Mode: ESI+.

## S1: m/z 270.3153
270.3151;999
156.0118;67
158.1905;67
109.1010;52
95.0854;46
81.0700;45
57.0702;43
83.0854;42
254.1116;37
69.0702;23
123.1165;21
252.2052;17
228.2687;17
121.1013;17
Best ion formula, uncertain: C18H40N+. tR 4.1 min.

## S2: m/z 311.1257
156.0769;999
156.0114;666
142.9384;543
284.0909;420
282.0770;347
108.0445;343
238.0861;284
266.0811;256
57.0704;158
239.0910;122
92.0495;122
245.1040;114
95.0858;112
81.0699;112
Fragments with one fitting formula: 108.0445 C6H6NO+, 95.0858 C7H11+, 92.0495 C6H6N+, 81.0699 C6H9+, 57.0704 C4H9+. No formula scored well. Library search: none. tR 4.1 min.

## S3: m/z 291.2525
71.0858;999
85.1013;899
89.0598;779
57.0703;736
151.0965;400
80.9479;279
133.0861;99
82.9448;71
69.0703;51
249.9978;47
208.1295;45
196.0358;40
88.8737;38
[M+H]+ of C16H34O4; probably 2-[2-(2-decoxyethoxy)ethoxy]ethanol, CCCCCCCCCCOCCOCCOCCO or a near isomer. Likely class: Organooxygen compounds. Estimated probability 0.72. tR 4.2 min.
Structure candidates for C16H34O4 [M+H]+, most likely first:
0.72 2-[2-(2-decoxyethoxy)ethoxy]ethanol, CCCCCCCCCCOCCOCCOCCO
0.28 none of these
Assigned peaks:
m/z 57.0703 C4H9+
m/z 69.0703 C5H9+
m/z 71.0858 C5H11+
m/z 85.1013 C6H13+
m/z 151.0965 C6H15O4+ loss of C10H20

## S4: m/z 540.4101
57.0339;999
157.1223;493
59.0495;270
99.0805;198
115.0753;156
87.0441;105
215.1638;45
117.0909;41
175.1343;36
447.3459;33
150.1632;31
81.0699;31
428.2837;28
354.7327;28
Likely formula C27H54O9 ([M+NH4]+, ion C27H58NO9+). Likely class: Organooxygen compounds. Estimated probability 0.87. tR 4.2 min.
Structure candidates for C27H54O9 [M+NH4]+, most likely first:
0.19 C=CCOCC(C)OCC(C)OCC(C)OCC(C)OCC(C)OCC(C)OCC(C)OCC(C)O (in silico)
0.03 C=CCOC(C)COC(C)COC(C)COC(C)COC(C)COC(C)COC(C)COC(C)CO (in silico)
0.78 none of these
Assigned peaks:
m/z 57.0339 C3H5O+
m/z 59.0495 C3H7O+
m/z 87.0441 C4H7O2+
m/z 99.0805 C6H11O+
m/z 115.0753 C6H11O2+
m/z 117.0909 C6H13O2+
m/z 157.1223 C9H17O2+
m/z 215.1638 C12H23O3+

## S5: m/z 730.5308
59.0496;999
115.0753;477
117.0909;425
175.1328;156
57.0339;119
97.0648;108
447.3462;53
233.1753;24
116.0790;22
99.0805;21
Best ion formula, uncertain: C36H76NO13+. Estimated probability 0.67. tR 4.2 min.
Structure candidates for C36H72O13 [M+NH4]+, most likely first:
0.12 CC(O)COC(C)COC(C)COC(C)COC(C)COC(C)COC(C)COC(C)COC(C)COC(C)COC(C)COCC1CO1 (in silico)
0.88 none of these
Assigned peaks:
m/z 57.0339 C3H5O+
m/z 59.0496 C3H7O+
m/z 97.0648 C6H9O+
m/z 115.0753 C6H11O2+
m/z 117.0909 C6H13O2+
m/z 175.1328 C9H19O3+

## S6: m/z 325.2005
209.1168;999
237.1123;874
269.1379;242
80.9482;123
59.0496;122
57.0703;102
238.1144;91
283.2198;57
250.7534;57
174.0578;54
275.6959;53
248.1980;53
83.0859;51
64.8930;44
Losses from the precursor: C4H8 to 269.1379. Formula candidates: C18H29O5+ (66% of fragment height). The first would be C18H28O5 as [M+H]+. If C18H29O5+: fragments: 269.1379 C14H21O5+, 237.1123 C13H17O4+, 209.1168 C12H17O3+, 83.0859 C6H11+, 59.0496 C3H7O+, 57.0703 C4H9+. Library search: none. tR 4.2 min.

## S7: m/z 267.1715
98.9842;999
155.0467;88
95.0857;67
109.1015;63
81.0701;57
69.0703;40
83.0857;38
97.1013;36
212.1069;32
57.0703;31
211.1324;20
Likely Tributyl phosphate, CCCCOP(=O)(OCCCC)OCCCC (C12H27O4P, [M+H]+). Likely class: Organic phosphoric acids and derivatives. Estimated probability 0.89. tR 4.3 min.
Structure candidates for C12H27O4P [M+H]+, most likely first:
0.89 Tributyl phosphate, CCCCOP(=O)(OCCCC)OCCCC
0.11 none of these
Assigned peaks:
m/z 81.0701 C6H9+ loss of C6H19O4P
m/z 95.0857 C7H11+ loss of C5H17O4P
m/z 98.9842 H4O4P+ loss of C12H24
m/z 109.1015 C8H13+ loss of C4H15O4P
m/z 155.0467 C4H12O4P+ loss of C8H16

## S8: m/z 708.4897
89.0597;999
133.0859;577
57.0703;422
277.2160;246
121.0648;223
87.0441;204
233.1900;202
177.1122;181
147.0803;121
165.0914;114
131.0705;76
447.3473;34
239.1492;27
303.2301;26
Likely Octoxynol-11, CC(C)(C)CC(C)(C)c1ccc(OCCOCCOCCOCCOCCOCCOCCOCCOCCOCCOCCO)cc1 (C36H66O12, [M+NH4]+). Likely class: Benzene and substituted derivatives. Estimated probability 0.75. tR 4.4 min.
Structure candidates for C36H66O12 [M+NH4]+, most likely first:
0.75 Octoxynol-11, CC(C)(C)CC(C)(C)c1ccc(OCCOCCOCCOCCOCCOCCOCCOCCOCCOCCOCCO)cc1
0.03 CCCCCCCCc1ccc(OCCOCCOCCOCCOCCOCCOCCOCCOCCOCCOCCO)cc1
0.22 none of these
Assigned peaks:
m/z 57.0703 C4H9+ from *C(C)(C)C
m/z 87.0441 C4H7O2+
m/z 89.0597 C4H9O2+ from *CCOCCO
m/z 121.0648 C8H9O+
m/z 131.0705 C6H11O3+
m/z 133.0859 C6H13O3+ from *CCOCCOCCO
m/z 147.0803 C10H11O+
m/z 165.0914 C10H13O2+
m/z 177.1122 C8H17O4+ from *CCOCCOCCOCCO
m/z 233.1900 C16H25O+ from *CCOc1ccc(C(C)(C)CC(C)(C)C)cc1
m/z 277.2160 C18H29O2+ from *CCOCCOc1ccc(C(C)(C)CC(C)(C)C)cc1

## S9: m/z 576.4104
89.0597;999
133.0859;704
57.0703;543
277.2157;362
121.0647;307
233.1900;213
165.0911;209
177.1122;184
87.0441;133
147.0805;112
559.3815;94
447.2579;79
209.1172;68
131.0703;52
[M+NH4]+ of C30H54O9; best candidate, uncertain: Anapoe-X-114, CC(C)(C)CC(C)(C)c1ccc(OCCOCCOCCOCCOCCOCCOCCOCCO)cc1. Estimated probability 0.54. tR 4.5 min.
Structure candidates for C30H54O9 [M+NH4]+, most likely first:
0.54 Anapoe-X-114, CC(C)(C)CC(C)(C)c1ccc(OCCOCCOCCOCCOCCOCCOCCOCCO)cc1
0.11 CCCCCCCCc1ccc(OCCOCCOCCOCCOCCOCCOCCOCCO)cc1
0.35 none of these
Assigned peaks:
m/z 57.0703 C4H9+
m/z 87.0441 C4H7O2+
m/z 89.0597 C4H9O2+
m/z 121.0647 C8H9O+
m/z 131.0703 C6H11O3+
m/z 133.0859 C6H13O3+
m/z 147.0805 C10H11O+
m/z 165.0911 C10H13O2+
m/z 177.1122 C8H17O4+
m/z 209.1172 C12H17O3+
m/z 233.1900 C16H25O+
m/z 277.2157 C18H29O2+
m/z 447.2579 C22H39O9+ loss of C8H19N
m/z 559.3815 C30H55O9+ loss of NH3

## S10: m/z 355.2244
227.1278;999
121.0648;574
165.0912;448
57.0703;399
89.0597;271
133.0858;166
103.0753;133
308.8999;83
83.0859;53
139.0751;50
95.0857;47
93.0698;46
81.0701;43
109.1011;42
Fragments with one fitting formula: 89.0597 C4H9O2+, 83.0859 C6H11+, 57.0703 C4H9+. No formula scored well. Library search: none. tR 4.5 min.

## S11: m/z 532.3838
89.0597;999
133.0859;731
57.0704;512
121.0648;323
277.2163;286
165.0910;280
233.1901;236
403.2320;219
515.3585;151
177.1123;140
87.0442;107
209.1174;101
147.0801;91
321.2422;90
Likely CC(C)(C)CC(C)(C)c1ccc(OCCOCCOCCOCCOCCOCCOCCO)cc1 (C28H50O8, [M+NH4]+). Likely class: Benzene and substituted derivatives. Estimated probability 0.77. tR 4.5 min.
Structure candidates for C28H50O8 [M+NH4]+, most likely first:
0.77 CC(C)(C)CC(C)(C)c1ccc(OCCOCCOCCOCCOCCOCCOCCO)cc1
0.23 none of these
Assigned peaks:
m/z 57.0704 C4H9+ from *C(C)(C)C
m/z 87.0442 C4H7O2+
m/z 121.0648 C8H9O+
m/z 147.0801 C10H11O+
m/z 165.0910 C10H13O2+
m/z 209.1174 C12H17O3+
m/z 233.1901 C16H25O+ from *CCOc1ccc(C(C)(C)CC(C)(C)C)cc1
m/z 277.2163 C18H29O2+ from *CCOCCOc1ccc(C(C)(C)CC(C)(C)C)cc1
m/z 403.2320 C20H35O8+ from *c1ccc(OCCOCCOCCOCCOCCOCCOCCO)cc1
m/z 515.3585 C28H51O8+ loss of NH3

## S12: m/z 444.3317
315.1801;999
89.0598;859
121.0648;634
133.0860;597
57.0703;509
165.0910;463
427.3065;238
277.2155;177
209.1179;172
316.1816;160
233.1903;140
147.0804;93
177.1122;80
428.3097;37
Likely CC(C)(C)CC(C)(C)c1ccc(OCCOCCOCCOCCOCCO)cc1 (C24H42O6, [M+NH4]+). Likely class: Benzene and substituted derivatives. Estimated probability 0.77. tR 4.5 min.
Structure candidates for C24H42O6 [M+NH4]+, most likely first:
0.77 CC(C)(C)CC(C)(C)c1ccc(OCCOCCOCCOCCOCCO)cc1
0.23 none of these
Assigned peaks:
m/z 57.0703 C4H9+ from *C(C)(C)C
m/z 121.0648 C8H9O+
m/z 147.0804 C10H11O+
m/z 165.0910 C10H13O2+
m/z 209.1179 C12H17O3+
m/z 233.1903 C16H25O+ from *CCOc1ccc(C(C)(C)CC(C)(C)C)cc1
m/z 315.1801 C16H27O6+ from *c1ccc(OCCOCCOCCOCCOCCO)cc1
m/z 427.3065 C24H43O6+ loss of NH3

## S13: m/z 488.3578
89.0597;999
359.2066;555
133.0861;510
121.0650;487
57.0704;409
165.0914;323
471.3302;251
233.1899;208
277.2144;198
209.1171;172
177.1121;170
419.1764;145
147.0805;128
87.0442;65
Likely CC(C)(C)CC(C)(C)c1ccc(OCCOCCOCCOCCOCCOCCO)cc1 (C26H46O7, [M+NH4]+). Likely class: Benzene and substituted derivatives. Estimated probability 0.78. tR 4.5 min.
Structure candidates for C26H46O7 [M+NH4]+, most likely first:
0.78 CC(C)(C)CC(C)(C)c1ccc(OCCOCCOCCOCCOCCOCCO)cc1
0.22 none of these
Assigned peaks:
m/z 57.0704 C4H9+ from *C(C)(C)C
m/z 87.0442 C4H7O2+
m/z 121.0650 C8H9O+
m/z 147.0805 C10H11O+
m/z 165.0914 C10H13O2+
m/z 209.1171 C12H17O3+
m/z 233.1899 C16H25O+ from *CCOc1ccc(C(C)(C)CC(C)(C)C)cc1
m/z 359.2066 C18H31O7+ from *c1ccc(OCCOCCOCCOCCOCCOCCO)cc1
m/z 471.3302 C26H47O7+ loss of NH3

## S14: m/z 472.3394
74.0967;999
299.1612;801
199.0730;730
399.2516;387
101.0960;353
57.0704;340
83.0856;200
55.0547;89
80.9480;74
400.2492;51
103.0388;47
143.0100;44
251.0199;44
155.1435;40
Fragments with one fitting formula: 83.0856 C6H11+, 74.0967 C4H12N+, 57.0704 C4H9+, 55.0547 C4H7+. Formula candidates: C22H51NO7P+ (81% of fragment height). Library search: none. tR 4.5 min.

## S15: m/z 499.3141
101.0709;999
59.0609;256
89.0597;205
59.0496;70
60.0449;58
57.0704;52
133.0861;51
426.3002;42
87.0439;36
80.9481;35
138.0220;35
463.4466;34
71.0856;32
Fragments with one fitting formula: 133.0861 C6H13O3+, 101.0709 C4H9N2O+, 89.0597 C4H9O2+, 60.0449 C2H6NO+, 59.0609 C2H7N2+, 59.0496 C3H7O+, 57.0704 C4H9+. Formula candidates: C22H48N2O8P+ (91% of fragment height). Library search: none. tR 4.5 min.

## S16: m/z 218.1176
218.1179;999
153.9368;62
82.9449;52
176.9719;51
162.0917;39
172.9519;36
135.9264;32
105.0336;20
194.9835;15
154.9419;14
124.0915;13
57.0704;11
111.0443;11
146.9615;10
Fragments with one fitting formula: 111.0443 C6H7O2+, 57.0704 C4H9+. No formula scored well. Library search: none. tR 4.6 min.

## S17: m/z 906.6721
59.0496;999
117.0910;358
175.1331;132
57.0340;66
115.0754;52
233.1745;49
Likely CC(O)COC(C)COC(C)COC(C)COC(C)COC(C)COC(C)COC(C)COC(C)COC(C)COC(C)COC(C)COC(C)COC(C)COC(C)CO (C45H92O16, [M+NH4]+). Likely class: Organooxygen compounds. Estimated probability 0.78. tR 4.6 min.
Structure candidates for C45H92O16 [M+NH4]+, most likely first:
0.78 CC(O)COC(C)COC(C)COC(C)COC(C)COC(C)COC(C)COC(C)COC(C)COC(C)COC(C)COC(C)COC(C)COC(C)COC(C)CO
0.22 none of these
Assigned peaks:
m/z 57.0340 C3H5O+
m/z 59.0496 C3H7O+
m/z 115.0754 C6H11O2+
m/z 117.0910 C6H13O2+
m/z 175.1331 C9H19O3+
m/z 233.1745 C12H25O4+

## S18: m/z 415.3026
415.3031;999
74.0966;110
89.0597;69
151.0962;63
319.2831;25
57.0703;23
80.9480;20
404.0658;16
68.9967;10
Ion formula C21H44NaO6+; adduct and structure open. Likely class: Organooxygen compounds. This ion alone may not settle the call. Estimated probability 0.98. tR 4.7 min.
Assigned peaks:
m/z 57.0703 C4H9+
m/z 68.9967 C3HO2+
m/z 151.0962 C6H15O4+
m/z 319.2831 C18H39O4+ loss of C3H5NaO2
m/z 415.3031 C21H44NaO6+ precursor

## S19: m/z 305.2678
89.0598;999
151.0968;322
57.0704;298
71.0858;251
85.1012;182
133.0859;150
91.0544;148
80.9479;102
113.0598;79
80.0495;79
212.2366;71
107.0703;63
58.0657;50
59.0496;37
Tentatively 2-[2-(2-undecoxyethoxy)ethoxy]ethanol, CCCCCCCCCCCOCCOCCOCCO or a related isomer (C17H36O4, [M+H]+). Likely class: Organooxygen compounds. Estimated probability 0.69. tR 4.7 min.
Structure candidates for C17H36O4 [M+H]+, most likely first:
0.69 2-[2-(2-undecoxyethoxy)ethoxy]ethanol, CCCCCCCCCCCOCCOCCOCCO
0.04 2-[2-[2-(2-methyldecoxy)ethoxy]ethoxy]ethanol, CCCCCCCCC(C)COCCOCCOCCO
0.27 none of these
Assigned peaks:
m/z 57.0704 C4H9+
m/z 71.0858 C5H11+
m/z 85.1012 C6H13+
m/z 91.0544 C7H7+
m/z 107.0703 C4H11O3+ loss of C13H26O
m/z 113.0598 C6H9O2+ loss of C11H28O2
m/z 151.0968 C6H15O4+ loss of C11H22

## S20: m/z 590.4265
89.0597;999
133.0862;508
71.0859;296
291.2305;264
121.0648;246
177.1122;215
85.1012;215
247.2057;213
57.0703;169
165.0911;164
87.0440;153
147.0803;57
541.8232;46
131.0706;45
Tentatively CCCCCCCCCc1ccc(OCCOCCOCCOCCOCCOCCOCCOCCO)cc1 or a related isomer (C31H56O9, [M+NH4]+). Likely class: Phenol ethers. Estimated probability 0.53. tR 4.7 min.
Structure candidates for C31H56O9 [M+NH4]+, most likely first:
0.42 CCCCCCCCCc1ccc(OCCOCCOCCOCCOCCOCCOCCOCCO)cc1
0.07 CCCCCCC(C)(C)c1ccc(OCCOCCOCCOCCOCCOCCOCCOCCO)cc1
0.03 CCC(C)CCC(CC)c1ccc(OCCOCCOCCOCCOCCOCCOCCOCCO)cc1
0.48 none of these
Assigned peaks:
m/z 57.0703 C4H9+
m/z 71.0859 C5H11+
m/z 85.1012 C6H13+
m/z 87.0440 C4H7O2+
m/z 121.0648 C8H9O+
m/z 131.0706 C6H11O3+
m/z 147.0803 C10H11O+
m/z 165.0911 C10H13O2+
m/z 247.2057 C17H27O+
m/z 291.2305 C19H31O2+

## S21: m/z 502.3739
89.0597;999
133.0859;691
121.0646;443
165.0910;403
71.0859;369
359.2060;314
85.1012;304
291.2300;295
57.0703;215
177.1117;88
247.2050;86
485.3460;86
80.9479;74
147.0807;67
Tentatively CCCCCCCCCc1ccc(OCCOCCOCCOCCOCCOCCO)cc1 or a related isomer (C27H48O7, [M+NH4]+). Likely class: Benzene and substituted derivatives. Estimated probability 0.51. tR 4.8 min.
Structure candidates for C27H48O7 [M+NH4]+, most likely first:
0.21 CCCCCCC(C)(C)c1ccc(OCCOCCOCCOCCOCCOCCO)cc1
0.14 CCCCCCCCCc1ccc(OCCOCCOCCOCCOCCOCCO)cc1
0.65 none of these
Assigned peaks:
m/z 57.0703 C4H9+
m/z 71.0859 C5H11+
m/z 85.1012 C6H13+
m/z 121.0646 C8H9O+
m/z 147.0807 C10H11O+
m/z 165.0910 C10H13O2+
m/z 247.2050 C17H27O+
m/z 359.2060 C18H31O7+ loss of C9H21N
m/z 485.3460 C27H49O7+ loss of NH3

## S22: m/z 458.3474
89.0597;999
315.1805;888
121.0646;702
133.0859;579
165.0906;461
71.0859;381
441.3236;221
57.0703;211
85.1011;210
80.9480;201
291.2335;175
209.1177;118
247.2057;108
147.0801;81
Tentatively CCCCCCCCCc1ccc(OCCOCCOCCOCCOCCO)cc1 or a related isomer (C25H44O6, [M+NH4]+). Likely class: Benzene and substituted derivatives. Estimated probability 0.51. tR 4.8 min.
Structure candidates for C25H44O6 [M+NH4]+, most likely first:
0.28 CCCCCCC(C)(C)c1ccc(OCCOCCOCCOCCOCCO)cc1
0.14 CCCCCCCCCc1ccc(OCCOCCOCCOCCOCCO)cc1
0.58 none of these
Assigned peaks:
m/z 57.0703 C4H9+
m/z 71.0859 C5H11+
m/z 85.1011 C6H13+
m/z 121.0646 C8H9O+
m/z 147.0801 C10H11O+
m/z 165.0906 C10H13O2+
m/z 209.1177 C12H17O3+
m/z 247.2057 C17H27O+
m/z 315.1805 C16H27O6+ loss of C9H21N
m/z 441.3236 C25H45O6+ loss of NH3

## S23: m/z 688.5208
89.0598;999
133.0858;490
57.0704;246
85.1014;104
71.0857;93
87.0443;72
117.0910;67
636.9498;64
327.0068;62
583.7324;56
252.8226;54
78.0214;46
Tentatively CCCCCCCCCCCCOCCOCCOCCOCCOCCOCCOCCOCCOCCOCCOCCO or a related isomer (C34H70O12, [M+NH4]+). Likely class: Organooxygen compounds. Estimated probability 0.56. tR 4.9 min.
Structure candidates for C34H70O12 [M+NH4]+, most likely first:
0.56 CCCCCCCCCCCCOCCOCCOCCOCCOCCOCCOCCOCCOCCOCCOCCO
0.44 none of these
Assigned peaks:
m/z 57.0704 C4H9+
m/z 71.0857 C5H11+
m/z 85.1014 C6H13+
m/z 87.0443 C4H7O2+
m/z 89.0598 C4H9O2+
m/z 117.0910 C6H13O2+
m/z 133.0858 C6H13O3+

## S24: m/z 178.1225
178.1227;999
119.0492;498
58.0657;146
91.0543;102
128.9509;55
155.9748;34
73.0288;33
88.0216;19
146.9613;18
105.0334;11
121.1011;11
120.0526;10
Likely trimethyl(phenacyl)azanium, C[N+](C)(C)CC(=O)c1ccccc1 (C11H16NO, [M]+). Estimated probability 0.75. tR 4.9 min.
Structure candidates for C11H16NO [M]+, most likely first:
0.75 trimethyl(phenacyl)azanium, C[N+](C)(C)CC(=O)c1ccccc1
0.25 none of these
Assigned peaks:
m/z 58.0657 C3H8N+ dimethyliminium
m/z 91.0543 C7H7+ loss of C4H9NO
m/z 119.0492 C8H7O+ from *CC(=O)c1ccccc1
m/z 178.1227 C11H16NO+ precursor

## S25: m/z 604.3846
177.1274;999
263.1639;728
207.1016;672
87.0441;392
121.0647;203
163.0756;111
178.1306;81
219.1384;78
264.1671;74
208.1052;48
Likely Cc1cc(CCC(=O)OCCOCCOCCOC(=O)CCc2cc(C)c(O)c(C(C)(C)C)c2)cc(C(C)(C)C)c1O (C34H50O8, [M+NH4]+). Likely class: Benzene and substituted derivatives. Estimated probability 0.85. tR 4.9 min.
Structure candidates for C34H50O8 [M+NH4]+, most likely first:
0.85 Cc1cc(CCC(=O)OCCOCCOCCOC(=O)CCc2cc(C)c(O)c(C(C)(C)C)c2)cc(C(C)(C)C)c1O
0.15 none of these
Assigned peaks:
m/z 87.0441 C4H7O2+
m/z 121.0647 C8H9O+
m/z 163.0756 C10H11O2+
m/z 177.1274 C12H17O+ from *Cc1cc(C)c(O)c(C(C)(C)C)c1
m/z 207.1016 C12H15O3+
m/z 219.1384 C14H19O2+ from *C(=O)CCc1cc(C)c(O)c(C(C)(C)C)c1
m/z 263.1639 C16H23O3+ from *CCOC(=O)CCc1cc(C)c(O)c(C(C)(C)C)c1

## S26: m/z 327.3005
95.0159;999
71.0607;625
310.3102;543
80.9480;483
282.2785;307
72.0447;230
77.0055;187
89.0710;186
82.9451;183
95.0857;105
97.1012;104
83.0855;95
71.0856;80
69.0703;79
Losses from the precursor: CH3NO to 282.2785. Fragments with one fitting formula: 97.1012 C7H13+, 95.0857 C7H11+, 89.0710 C3H9N2O+, 83.0855 C6H11+, 72.0447 C3H6NO+, 71.0856 C5H11+, 71.0607 C3H7N2+, 69.0703 C5H9+. No formula scored well. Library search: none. tR 4.9 min.

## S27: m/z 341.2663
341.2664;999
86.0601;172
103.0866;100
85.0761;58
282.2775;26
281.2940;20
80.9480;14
Ion formula C18H38NaO4+; adduct and structure open. This ion alone may not settle the call. tR 4.9 min.

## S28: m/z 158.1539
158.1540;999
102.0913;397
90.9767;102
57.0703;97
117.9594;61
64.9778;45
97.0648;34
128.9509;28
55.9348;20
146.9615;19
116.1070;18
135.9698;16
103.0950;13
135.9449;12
Likely formula C9H19NO ([M+H]+, ion C9H20NO+). This scan alone may not settle the call. Estimated probability 0.84. tR 5.0 min.
Assigned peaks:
m/z 57.0703 C4H9+ loss of C5H11NO
m/z 102.0913 C5H12NO+ loss of C4H8
m/z 116.1070 C6H14NO+ loss of C3H6
m/z 158.1540 C9H20NO+ precursor

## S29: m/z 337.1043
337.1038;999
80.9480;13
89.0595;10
Ion formula C18H18NaO5+; adduct and structure open. This ion alone may not settle the call. tR 5.0 min.

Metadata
Species: Leptospira
MS platform: Q Exactive
Preparation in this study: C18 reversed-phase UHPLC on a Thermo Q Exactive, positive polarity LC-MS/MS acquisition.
Run type: standard
Material: standard mix
Method: C18 RP-UHPLC Q Exactive positive mode
